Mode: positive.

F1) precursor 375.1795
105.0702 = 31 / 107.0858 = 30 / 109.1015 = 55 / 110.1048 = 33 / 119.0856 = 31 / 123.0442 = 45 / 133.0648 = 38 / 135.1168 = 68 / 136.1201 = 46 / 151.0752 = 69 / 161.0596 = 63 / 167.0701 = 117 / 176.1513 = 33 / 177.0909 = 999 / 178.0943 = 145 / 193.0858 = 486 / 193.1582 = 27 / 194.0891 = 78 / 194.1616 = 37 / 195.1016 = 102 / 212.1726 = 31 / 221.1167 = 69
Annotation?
C21H27O6+; most likely C21H26O6 as [M+H]+. No structure assigned. Eluted at 2.7 min.
Structure candidates for C21H26O6 [M+H]+, most likely first: 0.05 Hexahydrocurcumin, COc1cc(CCC(=O)CC(O)CCc2ccc(O)c(OC)c2)ccc1O; 0.04 CC=Cc1cc(OC)c(O)c(C(CO)Cc2cc(OC)c(O)c(OC)c2)c1; 0.04 COc1cc(C2Oc3c(OC)cc(CCCO)cc3C2C)cc(OC)c1O (in silico); 0.87 none of these
Peak assignments: 109.1015 C8H13+; 123.0442 C7H7O2+; 135.1168 C10H15+; 151.0752 C9H11O2+; 161.0596 C10H9O2+; 167.0701 C9H11O3+; 177.0909 C11H13O2+ (loss of C10H14O4); 193.0858 C11H13O3+ (loss of C10H14O3); 195.1016 C11H15O3+ (loss of C10H12O3); 221.1167 C13H17O3+ (loss of C8H10O3)

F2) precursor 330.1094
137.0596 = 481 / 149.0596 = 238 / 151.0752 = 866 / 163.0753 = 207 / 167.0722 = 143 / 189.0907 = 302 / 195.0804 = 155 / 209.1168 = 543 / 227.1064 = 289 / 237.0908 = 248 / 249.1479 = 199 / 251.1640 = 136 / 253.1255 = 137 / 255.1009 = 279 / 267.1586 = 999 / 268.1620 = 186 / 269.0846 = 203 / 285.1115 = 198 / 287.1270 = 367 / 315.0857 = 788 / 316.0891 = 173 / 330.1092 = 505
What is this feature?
Probably not a sample metabolite as such: calcium adduct ion, CaC12H22N2O6+. Eluted at 2.8 min.

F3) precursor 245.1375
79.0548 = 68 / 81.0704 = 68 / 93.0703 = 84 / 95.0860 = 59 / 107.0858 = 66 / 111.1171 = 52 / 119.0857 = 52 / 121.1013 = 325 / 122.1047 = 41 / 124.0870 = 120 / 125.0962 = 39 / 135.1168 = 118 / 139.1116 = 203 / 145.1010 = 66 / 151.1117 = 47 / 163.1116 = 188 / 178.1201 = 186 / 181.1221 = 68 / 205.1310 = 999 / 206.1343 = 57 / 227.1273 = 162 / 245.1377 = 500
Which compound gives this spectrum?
C12H21O5+; most likely C12H20O5 as [M+H]+. No structure assigned. Eluted at 2.9 min.
Peak assignments: 79.0548 C6H7+ (loss of C6H14O5); 81.0704 C6H9+ (loss of C6H12O5); 93.0703 C7H9+ (loss of C5H12O5); 95.0860 C7H11+ (loss of C5H10O5); 107.0858 C8H11+ (loss of C4H10O5); 111.1171 C8H15+ (loss of C4H6O5); 119.0857 C9H11+ (loss of C3H10O5); 135.1168 C10H15+ (loss of C2H6O5); 139.1116 C9H15O+ (loss of C3H6O4); 145.1010 C11H13+ (loss of CH8O5); 151.1117 C10H15O+ (loss of C2H6O4); 163.1116 C11H15O+ (loss of CH6O4); 181.1221 C11H17O2+ (loss of CH2O2 + H2O); 227.1273 C12H19O4+ (loss of H2O); 245.1377 precursor

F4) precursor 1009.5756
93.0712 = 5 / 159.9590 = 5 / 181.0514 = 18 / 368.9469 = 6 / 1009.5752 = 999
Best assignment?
Best ion formula, uncertain: C44H90NaO23+. This ion alone may not settle the call. Eluted at 3.0 min.

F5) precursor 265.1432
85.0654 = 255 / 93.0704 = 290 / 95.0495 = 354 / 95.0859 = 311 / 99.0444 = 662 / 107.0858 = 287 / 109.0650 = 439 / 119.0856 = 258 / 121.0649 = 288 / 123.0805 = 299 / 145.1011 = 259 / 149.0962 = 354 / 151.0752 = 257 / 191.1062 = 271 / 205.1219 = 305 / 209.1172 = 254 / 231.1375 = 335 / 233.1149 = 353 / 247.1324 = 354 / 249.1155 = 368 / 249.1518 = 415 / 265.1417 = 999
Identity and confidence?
Neutral losses: H2O to 247.1324, C2H4O2 to 205.1219, C6H10O4 to 119.0856. Fragments with one fitting formula: 149.0962 C10H13O+, 145.1011 C11H13+, 121.0649 C8H9O+, 119.0856 C9H11+, 109.0650 C7H9O+, 107.0858 C8H11+, 99.0444 C5H7O2+, 95.0859 C7H11+, 95.0495 C6H7O+, 93.0704 C7H9+, 85.0654 C5H9O+. Eluted at 3.1 min.

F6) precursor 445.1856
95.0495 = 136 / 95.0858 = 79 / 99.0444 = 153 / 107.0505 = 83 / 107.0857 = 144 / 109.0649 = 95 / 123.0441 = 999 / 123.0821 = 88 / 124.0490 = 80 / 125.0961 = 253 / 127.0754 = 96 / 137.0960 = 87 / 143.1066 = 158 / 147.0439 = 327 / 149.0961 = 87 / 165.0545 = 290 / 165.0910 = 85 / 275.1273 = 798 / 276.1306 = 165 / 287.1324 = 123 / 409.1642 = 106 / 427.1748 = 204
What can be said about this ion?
Neutral losses: H2O to 427.1748, 2 H2O to 409.1642. Fragments with one fitting formula: 149.0961 C10H13O+, 143.1066 C8H15O2+, 137.0960 C9H13O+, 127.0754 C7H11O2+, 123.0441 C7H7O2+, 109.0649 C7H9O+, 107.0857 C8H11+, 99.0444 C5H7O2+, 95.0858 C7H11+, 95.0495 C6H7O+. Eluted at 3.4 min.

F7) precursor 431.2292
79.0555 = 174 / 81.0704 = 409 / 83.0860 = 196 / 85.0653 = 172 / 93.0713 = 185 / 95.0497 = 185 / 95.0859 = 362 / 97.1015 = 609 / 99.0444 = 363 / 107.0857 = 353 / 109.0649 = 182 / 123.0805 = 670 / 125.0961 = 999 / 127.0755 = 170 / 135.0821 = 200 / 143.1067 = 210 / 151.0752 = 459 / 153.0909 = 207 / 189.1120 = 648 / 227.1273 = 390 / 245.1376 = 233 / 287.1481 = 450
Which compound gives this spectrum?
Best ion formula, uncertain: C21H35O9+. Eluted at 3.4 min.
Peak assignments: 81.0704 C6H9+; 83.0860 C6H11+; 85.0653 C5H9O+; 95.0497 C6H7O+; 95.0859 C7H11+; 97.1015 C7H13+; 99.0444 C5H7O2+; 107.0857 C8H11+; 109.0649 C7H9O+; 127.0755 C7H11O2+; 143.1067 C8H15O2+; 151.0752 C9H11O2+; 153.0909 C9H13O2+; 189.1120 C9H17O4+; 227.1273 C12H19O4+; 245.1376 C12H21O5+ (loss of C9H14O4); 287.1481 C14H23O6+ (loss of C7H12O3)

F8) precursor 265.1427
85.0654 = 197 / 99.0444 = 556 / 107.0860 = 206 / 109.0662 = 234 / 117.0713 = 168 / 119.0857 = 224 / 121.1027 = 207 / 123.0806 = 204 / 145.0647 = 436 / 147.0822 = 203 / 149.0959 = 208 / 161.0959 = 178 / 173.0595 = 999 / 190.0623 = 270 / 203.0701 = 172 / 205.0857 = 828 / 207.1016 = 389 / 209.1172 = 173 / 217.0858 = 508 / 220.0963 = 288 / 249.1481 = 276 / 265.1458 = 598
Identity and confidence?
Neutral losses: C6H10O4 to 119.0857. Ranked ion formulas (unconfirmed): C15H21O4+ (74% of fragment height). Under C15H21O4+: assigned ions: 217.0858 C13H13O3+, 209.1172 C12H17O3+, 207.1016 C12H15O3+, 205.0857 C12H13O3+, 203.0701 C12H11O3+, 161.0959 C11H13O+, 149.0959 C10H13O+, 145.0647 C10H9O+, 119.0857 C9H11+, 107.0860 C8H11+, 99.0444 C5H7O2+, 85.0654 C5H9O+. Eluted at 3.4 min.

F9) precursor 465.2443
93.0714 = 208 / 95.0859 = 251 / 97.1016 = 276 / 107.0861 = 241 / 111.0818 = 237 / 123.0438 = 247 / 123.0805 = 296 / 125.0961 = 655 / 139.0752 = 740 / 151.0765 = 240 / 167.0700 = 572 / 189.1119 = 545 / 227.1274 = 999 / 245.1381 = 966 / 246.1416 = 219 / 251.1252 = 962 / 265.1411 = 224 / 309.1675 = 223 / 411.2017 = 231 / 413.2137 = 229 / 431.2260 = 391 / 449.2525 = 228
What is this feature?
Fragments with one fitting formula: 107.0861 C8H11+, 97.1016 C7H13+, 95.0859 C7H11+. Eluted at 3.5 min.

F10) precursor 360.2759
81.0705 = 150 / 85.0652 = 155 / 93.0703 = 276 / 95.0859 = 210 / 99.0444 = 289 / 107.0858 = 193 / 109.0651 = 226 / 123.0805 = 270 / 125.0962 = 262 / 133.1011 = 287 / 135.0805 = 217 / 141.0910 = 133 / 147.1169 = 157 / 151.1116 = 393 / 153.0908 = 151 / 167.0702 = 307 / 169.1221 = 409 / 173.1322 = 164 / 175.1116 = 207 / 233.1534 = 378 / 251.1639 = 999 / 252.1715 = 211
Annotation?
Fragments with one fitting formula: 151.1116 C10H15O+, 147.1169 C11H15+, 141.0910 C8H13O2+, 133.1011 C10H13+, 109.0651 C7H9O+, 107.0858 C8H11+, 99.0444 C5H7O2+, 95.0859 C7H11+, 93.0703 C7H9+, 85.0652 C5H9O+, 81.0705 C6H9+. Ranked ion formulas (unconfirmed): C19H38NO5+ (80% of fragment height). Eluted at 3.5 min.

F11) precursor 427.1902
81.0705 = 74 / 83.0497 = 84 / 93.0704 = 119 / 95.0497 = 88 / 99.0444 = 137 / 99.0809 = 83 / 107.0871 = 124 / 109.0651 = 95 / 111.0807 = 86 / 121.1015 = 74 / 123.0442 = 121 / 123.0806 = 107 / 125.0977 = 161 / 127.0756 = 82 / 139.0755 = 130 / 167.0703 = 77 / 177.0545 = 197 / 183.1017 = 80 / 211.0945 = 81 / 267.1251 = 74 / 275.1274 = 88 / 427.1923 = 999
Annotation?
Fragments with one fitting formula: 127.0756 C7H11O2+, 123.0442 C7H7O2+, 111.0807 C7H11O+, 109.0651 C7H9O+, 99.0809 C6H11O+, 99.0444 C5H7O2+, 95.0497 C6H7O+, 93.0704 C7H9+, 83.0497 C5H7O+, 81.0705 C6H9+. Eluted at 3.5 min.

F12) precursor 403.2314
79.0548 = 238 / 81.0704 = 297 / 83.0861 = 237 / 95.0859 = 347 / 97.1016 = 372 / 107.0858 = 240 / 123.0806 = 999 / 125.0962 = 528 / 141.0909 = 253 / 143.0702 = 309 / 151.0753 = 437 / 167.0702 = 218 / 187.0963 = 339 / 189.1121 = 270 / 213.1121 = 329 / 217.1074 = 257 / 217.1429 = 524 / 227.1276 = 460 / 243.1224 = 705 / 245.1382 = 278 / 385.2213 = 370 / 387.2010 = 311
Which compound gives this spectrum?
Neutral losses: H2O to 385.2213. Ranked ion formulas (unconfirmed): C20H35O8+ (100% of fragment height). The first would be C20H34O8 as [M+H]+. Under C20H35O8+: peaks explained: 387.2010 C19H31O8+, 385.2213 C20H33O7+, 245.1382 C12H21O5+, 243.1224 C12H19O5+, 227.1276 C12H19O4+, 217.1429 C11H21O4+, 217.1074 C10H17O5+, 213.1121 C11H17O4+, 189.1121 C9H17O4+, 187.0963 C9H15O4+, 167.0702 C9H11O3+, 151.0753 C9H11O2+, 143.0702 C7H11O3+, 141.0909 C8H13O2+, 107.0858 C8H11+, 97.1016 C7H13+, 95.0859 C7H11+, 83.0861 C6H11+, 81.0704 C6H9+, 79.0548 C6H7+. Eluted at 3.6 min.

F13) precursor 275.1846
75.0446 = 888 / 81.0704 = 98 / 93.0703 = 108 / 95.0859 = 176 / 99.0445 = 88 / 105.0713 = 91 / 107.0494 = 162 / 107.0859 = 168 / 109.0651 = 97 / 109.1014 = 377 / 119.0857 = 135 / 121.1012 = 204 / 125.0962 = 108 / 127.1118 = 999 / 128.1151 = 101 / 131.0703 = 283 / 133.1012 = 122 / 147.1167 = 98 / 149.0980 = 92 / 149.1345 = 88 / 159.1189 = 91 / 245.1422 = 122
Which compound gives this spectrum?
Best ion formula, uncertain: C14H27O5+. Eluted at 3.7 min.
Peak assignments: 75.0446 C3H7O2+; 81.0704 C6H9+ (loss of C8H18O5); 93.0703 C7H9+ (loss of C7H18O5); 95.0859 C7H11+ (loss of C7H16O5); 99.0445 C5H7O2+ (loss of C9H20O3); 107.0494 C7H7O+ (loss of C7H20O4); 107.0859 C8H11+ (loss of C6H16O5); 109.0651 C7H9O+ (loss of C7H18O4); 109.1014 C8H13+ (loss of C6H14O5); 119.0857 C9H11+ (loss of C5H16O5); 127.1118 C8H15O+ (loss of C6H12O4); 131.0703 C6H11O3+ (loss of C8H16O2); 133.1012 C10H13+ (loss of C4H14O5); 147.1167 C11H15+ (loss of C3H12O5)

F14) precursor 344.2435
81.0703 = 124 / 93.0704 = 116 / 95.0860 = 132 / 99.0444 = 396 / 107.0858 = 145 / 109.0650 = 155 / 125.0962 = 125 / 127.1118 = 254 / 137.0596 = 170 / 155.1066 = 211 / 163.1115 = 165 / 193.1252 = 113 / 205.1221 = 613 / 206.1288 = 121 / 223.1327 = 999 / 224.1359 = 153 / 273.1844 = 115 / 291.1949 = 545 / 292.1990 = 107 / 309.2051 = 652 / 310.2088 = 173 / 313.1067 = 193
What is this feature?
C18H34NO5+; most likely C18H30O5 as [M+NH4]+. No structure assigned. Eluted at 3.7 min.
Peak assignments: 81.0703 C6H9+; 93.0704 C7H9+; 95.0860 C7H11+; 99.0444 C5H7O2+; 107.0858 C8H11+; 109.0650 C7H9O+; 127.1118 C8H15O+; 137.0596 C8H9O2+; 155.1066 C9H15O2+ (loss of C9H19NO3); 163.1115 C11H15O+ (loss of C7H19NO4); 273.1844 C18H25O2+ (loss of H9NO3); 291.1949 C18H27O3+ (loss of 2 H2O + NH3); 309.2051 C18H29O4+ (loss of H2O + NH3)

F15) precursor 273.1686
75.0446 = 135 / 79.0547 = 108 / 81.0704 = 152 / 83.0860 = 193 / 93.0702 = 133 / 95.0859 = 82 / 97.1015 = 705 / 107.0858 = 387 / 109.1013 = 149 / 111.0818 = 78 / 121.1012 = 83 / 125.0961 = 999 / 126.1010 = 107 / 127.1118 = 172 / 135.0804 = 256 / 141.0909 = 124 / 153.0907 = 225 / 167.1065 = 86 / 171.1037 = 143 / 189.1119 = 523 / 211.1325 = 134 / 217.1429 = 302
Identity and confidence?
C14H25O5+; most likely C14H24O5 as [M+H]+. No structure assigned. Eluted at 3.7 min.
Peak assignments: 75.0446 C3H7O2+ (loss of C11H18O3); 79.0547 C6H7+ (loss of C8H18O5); 81.0704 C6H9+ (loss of C8H16O5); 83.0860 C6H11+ (loss of C8H14O5); 93.0702 C7H9+ (loss of C7H16O5); 95.0859 C7H11+ (loss of C7H14O5); 97.1015 C7H13+ (loss of C7H12O5); 107.0858 C8H11+ (loss of C6H14O5); 109.1013 C8H13+ (loss of C6H12O5); 127.1118 C8H15O+ (loss of C6H10O4); 141.0909 C8H13O2+ (loss of C6H12O3); 153.0907 C9H13O2+ (loss of C5H12O3); 167.1065 C10H15O2+ (loss of C4H10O3); 189.1119 C9H17O4+ (loss of C5H8O); 211.1325 C12H19O3+ (loss of C2H6O2); 217.1429 C11H21O4+ (loss of C3H4O)

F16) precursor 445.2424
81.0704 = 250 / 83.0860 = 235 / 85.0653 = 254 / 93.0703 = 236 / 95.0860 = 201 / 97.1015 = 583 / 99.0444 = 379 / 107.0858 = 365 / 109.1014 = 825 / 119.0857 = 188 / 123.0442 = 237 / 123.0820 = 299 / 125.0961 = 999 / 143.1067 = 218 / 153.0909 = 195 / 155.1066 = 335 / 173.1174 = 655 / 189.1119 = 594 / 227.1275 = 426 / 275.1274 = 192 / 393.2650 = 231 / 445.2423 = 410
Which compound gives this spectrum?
Best ion formula, uncertain: C22H37O9+. Eluted at 3.7 min.
Peak assignments: 81.0704 C6H9+; 83.0860 C6H11+; 85.0653 C5H9O+; 93.0703 C7H9+; 95.0860 C7H11+; 97.1015 C7H13+; 99.0444 C5H7O2+; 107.0858 C8H11+; 109.1014 C8H13+; 119.0857 C9H11+; 123.0442 C7H7O2+; 143.1067 C8H15O2+; 153.0909 C9H13O2+; 155.1066 C9H15O2+; 173.1174 C9H17O3+; 189.1119 C9H17O4+; 227.1275 C12H19O4+; 445.2423 precursor

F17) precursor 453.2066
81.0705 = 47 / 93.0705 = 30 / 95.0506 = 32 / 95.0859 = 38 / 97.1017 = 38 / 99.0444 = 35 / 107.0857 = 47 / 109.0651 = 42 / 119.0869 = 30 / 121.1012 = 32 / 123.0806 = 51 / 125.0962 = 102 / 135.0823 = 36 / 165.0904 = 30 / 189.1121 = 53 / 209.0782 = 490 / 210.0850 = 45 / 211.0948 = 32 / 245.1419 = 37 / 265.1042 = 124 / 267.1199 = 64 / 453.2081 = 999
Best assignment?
C21H34NaO9+; most likely C21H34O9 as [M+Na]+. No structure assigned. Eluted at 3.8 min.
Peak assignments: 81.0705 C6H9+; 93.0705 C7H9+; 95.0859 C7H11+; 97.1017 C7H13+; 99.0444 C5H7O2+; 107.0857 C8H11+; 109.0651 C7H9O+; 165.0904 C10H13O2+; 189.1121 C9H17O4+; 209.0782 C9H14NaO4+; 211.0948 C9H16NaO4+; 265.1042 C12H18NaO5+ (loss of C9H16O4); 267.1199 C12H20NaO5+ (loss of C9H14O4); 453.2081 precursor

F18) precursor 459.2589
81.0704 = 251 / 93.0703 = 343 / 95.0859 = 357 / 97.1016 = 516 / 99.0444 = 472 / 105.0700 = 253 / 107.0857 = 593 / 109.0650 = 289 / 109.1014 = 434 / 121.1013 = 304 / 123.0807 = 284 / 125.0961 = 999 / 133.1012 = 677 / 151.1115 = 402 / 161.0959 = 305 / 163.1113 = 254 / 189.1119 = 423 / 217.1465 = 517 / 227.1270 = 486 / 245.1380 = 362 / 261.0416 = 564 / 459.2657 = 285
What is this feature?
Best ion formula, uncertain: C23H39O9+. Eluted at 3.8 min.
Peak assignments: 81.0704 C6H9+; 93.0703 C7H9+; 95.0859 C7H11+; 97.1016 C7H13+; 99.0444 C5H7O2+; 105.0700 C8H9+; 107.0857 C8H11+; 109.0650 C7H9O+; 109.1014 C8H13+; 133.1012 C10H13+; 151.1115 C10H15O+; 161.0959 C11H13O+; 163.1113 C11H15O+; 189.1119 C9H17O4+; 227.1270 C12H19O4+; 245.1380 C12H21O5+

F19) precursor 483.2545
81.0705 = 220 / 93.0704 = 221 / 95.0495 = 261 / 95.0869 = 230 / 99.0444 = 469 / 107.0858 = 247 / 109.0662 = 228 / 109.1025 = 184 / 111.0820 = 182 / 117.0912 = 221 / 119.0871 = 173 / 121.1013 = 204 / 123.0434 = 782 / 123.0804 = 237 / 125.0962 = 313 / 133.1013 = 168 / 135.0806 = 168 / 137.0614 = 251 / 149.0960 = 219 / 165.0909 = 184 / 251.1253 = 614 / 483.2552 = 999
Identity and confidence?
Fragments with one fitting formula: 149.0960 C10H13O+, 133.1013 C10H13+, 117.0912 C6H13O2+, 107.0858 C8H11+, 99.0444 C5H7O2+, 95.0495 C6H7O+, 93.0704 C7H9+, 81.0705 C6H9+. Eluted at 4.0 min.

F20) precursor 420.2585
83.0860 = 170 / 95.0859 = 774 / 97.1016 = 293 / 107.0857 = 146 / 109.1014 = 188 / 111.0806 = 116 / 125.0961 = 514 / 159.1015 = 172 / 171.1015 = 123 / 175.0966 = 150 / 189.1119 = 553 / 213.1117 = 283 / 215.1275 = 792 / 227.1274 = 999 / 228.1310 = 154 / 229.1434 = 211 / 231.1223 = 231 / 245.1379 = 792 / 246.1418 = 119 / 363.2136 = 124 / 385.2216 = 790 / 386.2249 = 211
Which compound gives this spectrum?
Best ion formula, uncertain: C20H38NO8+. Eluted at 4.0 min.
Peak assignments: 83.0860 C6H11+; 95.0859 C7H11+; 97.1016 C7H13+; 107.0857 C8H11+; 109.1014 C8H13+; 111.0806 C7H11O+; 159.1015 C8H15O3+; 171.1015 C9H15O3+; 175.0966 C8H15O4+; 189.1119 C9H17O4+; 213.1117 C11H17O4+; 215.1275 C11H19O4+; 227.1274 C12H19O4+ (loss of C8H19NO4); 229.1434 C12H21O4+ (loss of C8H17NO4); 231.1223 C11H19O5+ (loss of C9H19NO3); 245.1379 C12H21O5+ (loss of C8H17NO3); 385.2216 C20H33O7+ (loss of H2O + NH3)

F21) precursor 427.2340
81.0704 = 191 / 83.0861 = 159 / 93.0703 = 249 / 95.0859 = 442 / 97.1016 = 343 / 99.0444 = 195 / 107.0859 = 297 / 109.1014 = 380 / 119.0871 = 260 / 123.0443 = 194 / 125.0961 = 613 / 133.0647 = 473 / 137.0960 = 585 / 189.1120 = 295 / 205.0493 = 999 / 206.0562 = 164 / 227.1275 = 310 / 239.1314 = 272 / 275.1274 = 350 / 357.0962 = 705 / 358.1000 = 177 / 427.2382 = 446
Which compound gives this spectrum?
Best ion formula, uncertain: C22H35O8+. This ion alone may not settle the call. Eluted at 4.1 min.
Peak assignments: 81.0704 C6H9+; 83.0861 C6H11+; 93.0703 C7H9+; 95.0859 C7H11+; 97.1016 C7H13+; 99.0444 C5H7O2+; 107.0859 C8H11+; 109.1014 C8H13+; 123.0443 C7H7O2+; 133.0647 C9H9O+; 137.0960 C9H13O+; 189.1120 C9H17O4+; 205.0493 C11H9O4+; 227.1275 C12H19O4+

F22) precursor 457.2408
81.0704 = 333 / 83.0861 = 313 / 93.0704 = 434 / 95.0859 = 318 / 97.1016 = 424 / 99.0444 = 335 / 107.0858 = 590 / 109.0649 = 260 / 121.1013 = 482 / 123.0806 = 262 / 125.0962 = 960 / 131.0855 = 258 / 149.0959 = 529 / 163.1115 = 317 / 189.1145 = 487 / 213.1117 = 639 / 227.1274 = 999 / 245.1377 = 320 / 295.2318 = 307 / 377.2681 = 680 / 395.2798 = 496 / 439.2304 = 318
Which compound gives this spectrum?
Best ion formula, uncertain: C21H38NaO9+. This ion alone may not settle the call. Eluted at 4.1 min.
Peak assignments: 81.0704 C6H9+; 83.0861 C6H11+; 93.0704 C7H9+; 95.0859 C7H11+; 97.1016 C7H13+; 99.0444 C5H7O2+; 107.0858 C8H11+; 109.0649 C7H9O+; 131.0855 C10H11+; 149.0959 C10H13O+; 163.1115 C11H15O+; 213.1117 C11H17O4+; 227.1274 C12H19O4+; 245.1377 C12H21O5+; 439.2304 C21H36NaO8+ (loss of H2O)

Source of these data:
Organism: Homo sapiens
Mass spectrometer: Q Exactive
Preparation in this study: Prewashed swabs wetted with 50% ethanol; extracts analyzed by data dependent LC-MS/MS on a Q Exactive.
Material: skin and surface swab
Extract: 50% ethanol swab
Dataset: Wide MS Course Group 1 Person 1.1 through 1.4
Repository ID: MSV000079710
